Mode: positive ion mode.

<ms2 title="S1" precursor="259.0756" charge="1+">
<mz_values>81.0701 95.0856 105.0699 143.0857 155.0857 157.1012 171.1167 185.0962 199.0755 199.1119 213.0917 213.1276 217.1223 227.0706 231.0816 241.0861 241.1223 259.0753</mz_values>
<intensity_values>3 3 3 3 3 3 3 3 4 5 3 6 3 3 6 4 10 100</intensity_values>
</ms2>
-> Precursor loses CO to 231.0816. Fragments with one fitting formula: 105.0699 C8H9+, 95.0856 C7H11+, 81.0701 C6H9+. No formula scored well. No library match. Retention 528 s.

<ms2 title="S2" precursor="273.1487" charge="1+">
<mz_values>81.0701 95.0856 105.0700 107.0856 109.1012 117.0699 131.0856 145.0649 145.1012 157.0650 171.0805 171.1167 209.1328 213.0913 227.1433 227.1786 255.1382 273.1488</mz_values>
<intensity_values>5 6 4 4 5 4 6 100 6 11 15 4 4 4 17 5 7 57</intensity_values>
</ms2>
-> Tentatively CC1(C(=O)O)CCCC2(C)c3ccccc3C(=O)CC12 or a related isomer (C17H20O3, [M+H]+). Retention 539 s.
Peak formulas, by exact mass: 81.0701 = C6H9+; 95.0856 = C7H11+; 105.0700 = C8H9+; 109.1012 = C8H13+; 131.0856 = C10H11+; 145.0649 = C10H9O+; 145.1012 = C11H13+; 157.0650 = C11H9O+; 171.0805 = C12H11O+; 171.1167 = C13H15+; 209.1328 = C16H17+ (CH2O2 + H2O lost); 213.0913 = C14H13O2+ (C3H8O lost); 227.1433 = C16H19O+ (CH2O2 lost); 255.1382 = C17H19O2+ (H2O lost); 273.1488 = C17H21O3+ precursor
Candidates for C17H20O3 [M+H]+, with the chance of each: 41% CC1(C(=O)O)CCCC2(C)c3ccccc3C(=O)CC12; 3% CC1(C(=O)O)CCCC2(C)c3ccccc3CC(=O)C12; 56% other

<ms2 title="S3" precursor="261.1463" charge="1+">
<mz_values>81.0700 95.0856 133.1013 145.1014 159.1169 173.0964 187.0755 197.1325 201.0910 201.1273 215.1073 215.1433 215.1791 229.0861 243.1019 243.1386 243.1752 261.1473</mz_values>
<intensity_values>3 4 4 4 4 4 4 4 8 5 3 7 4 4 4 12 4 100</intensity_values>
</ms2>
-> Ion formula C14H22NaO3+; adduct and structure open. This ion alone may not settle the call. Retention 545 s.
Peak formulas, by exact mass: 81.0700 = C6H9+; 95.0856 = C7H11+; 133.1013 = C10H13+; 145.1014 = C11H13+; 159.1169 = C12H15+; 173.0964 = C12H13O+ (C2H9NaO2 lost); 201.1273 = C14H17O+ (H5NaO2 lost); 261.1473 = C14H22NaO3+ precursor

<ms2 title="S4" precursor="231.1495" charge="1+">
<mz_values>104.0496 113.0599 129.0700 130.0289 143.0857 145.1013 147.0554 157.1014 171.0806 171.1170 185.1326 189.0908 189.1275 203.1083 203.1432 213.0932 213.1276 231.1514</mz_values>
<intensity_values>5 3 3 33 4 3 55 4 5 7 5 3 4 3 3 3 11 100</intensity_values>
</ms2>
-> Fragments with one fitting formula: 171.1170 C13H15+, 157.1014 C12H13+, 143.0857 C11H11+, 104.0496 C7H6N+. Formula candidates: C14H19N2O+, score 0.48. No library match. Retention 561 s.

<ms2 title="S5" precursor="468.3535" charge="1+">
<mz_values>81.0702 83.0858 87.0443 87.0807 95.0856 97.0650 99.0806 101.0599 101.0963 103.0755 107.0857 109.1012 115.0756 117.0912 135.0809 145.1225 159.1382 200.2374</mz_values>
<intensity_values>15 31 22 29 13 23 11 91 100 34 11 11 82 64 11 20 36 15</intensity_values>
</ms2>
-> Tentative composition C23H50NO8+. This spectrum alone may not be enough to confirm it. Retention 569 s.
Peak formulas, by exact mass: 81.0702 = C6H9+; 83.0858 = C6H11+; 87.0443 = C4H7O2+; 87.0807 = C5H11O+; 95.0856 = C7H11+; 97.0650 = C6H9O+; 99.0806 = C6H11O+; 101.0599 = C5H9O2+; 101.0963 = C6H13O+; 103.0755 = C5H11O2+; 107.0857 = C8H11+; 109.1012 = C8H13+; 115.0756 = C6H11O2+; 117.0912 = C6H13O2+; 135.0809 = C9H11O+; 145.1225 = C8H17O2+; 159.1382 = C9H19O2+; 200.2374 = C13H30N+

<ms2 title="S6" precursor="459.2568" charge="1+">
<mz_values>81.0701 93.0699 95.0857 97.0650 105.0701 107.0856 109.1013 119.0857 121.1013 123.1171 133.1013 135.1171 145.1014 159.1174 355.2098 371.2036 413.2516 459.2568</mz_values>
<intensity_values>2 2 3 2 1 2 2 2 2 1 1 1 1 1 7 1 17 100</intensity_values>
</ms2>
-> Likely formula C21H40O9 ([M+Na]+, ion C21H40NaO9+). This ion alone may not settle the call. Retention 572 s.
Peak formulas, by exact mass: 81.0701 = C6H9+; 93.0699 = C7H9+; 95.0857 = C7H11+; 97.0650 = C6H9O+; 105.0701 = C8H9+; 107.0856 = C8H11+; 109.1013 = C8H13+; 119.0857 = C9H11+; 121.1013 = C9H13+; 123.1171 = C9H15+; 133.1013 = C10H13+; 135.1171 = C10H15+; 145.1014 = C11H13+; 159.1174 = C12H15+; 355.2098 = C17H32NaO6+; 371.2036 = C17H32NaO7+ (C4H8O2 lost); 413.2516 = C20H38NaO7+ (CH2O2 lost); 459.2568 = C21H40NaO9+ precursor

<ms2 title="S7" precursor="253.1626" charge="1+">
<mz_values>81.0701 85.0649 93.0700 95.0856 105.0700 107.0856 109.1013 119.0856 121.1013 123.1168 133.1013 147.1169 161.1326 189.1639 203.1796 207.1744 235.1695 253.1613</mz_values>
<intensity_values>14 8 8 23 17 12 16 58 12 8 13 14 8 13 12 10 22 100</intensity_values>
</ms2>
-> Tentative composition C15H25OS+. Retention 575 s.
Peak formulas, by exact mass: 81.0701 = C6H9+; 85.0649 = C5H9O+; 93.0700 = C7H9+; 95.0856 = C7H11+; 105.0700 = C8H9+; 107.0856 = C8H11+; 109.1013 = C8H13+; 119.0856 = C9H11+; 121.1013 = C9H13+; 123.1168 = C9H15+; 133.1013 = C10H13+; 147.1169 = C11H15+; 161.1326 = C12H17+ (C3H8OS lost); 189.1639 = C14H21+ (CH4OS lost); 203.1796 = C15H23+ (H2OS lost); 207.1744 = C14H23O+ (CH2S lost); 253.1613 = C15H25OS+ precursor

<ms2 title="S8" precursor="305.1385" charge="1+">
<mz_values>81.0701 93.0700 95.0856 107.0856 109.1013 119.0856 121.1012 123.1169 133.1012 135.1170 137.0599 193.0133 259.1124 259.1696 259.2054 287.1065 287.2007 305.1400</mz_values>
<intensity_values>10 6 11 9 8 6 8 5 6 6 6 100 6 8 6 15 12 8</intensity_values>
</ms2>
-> Tentative composition C17H21O5+. Retention 588 s.
Peak formulas, by exact mass: 81.0701 = C6H9+; 93.0700 = C7H9+; 95.0856 = C7H11+; 107.0856 = C8H11+; 109.1013 = C8H13+; 119.0856 = C9H11+; 121.1012 = C9H13+; 123.1169 = C9H15+; 133.1012 = C10H13+; 135.1170 = C10H15+; 137.0599 = C8H9O2+; 193.0133 = C9H5O5+; 305.1400 = C17H21O5+ precursor

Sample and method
Source given for the study: environmental samples
Instrument: Q Exactive
Sample: material: aerosol filter extract
Data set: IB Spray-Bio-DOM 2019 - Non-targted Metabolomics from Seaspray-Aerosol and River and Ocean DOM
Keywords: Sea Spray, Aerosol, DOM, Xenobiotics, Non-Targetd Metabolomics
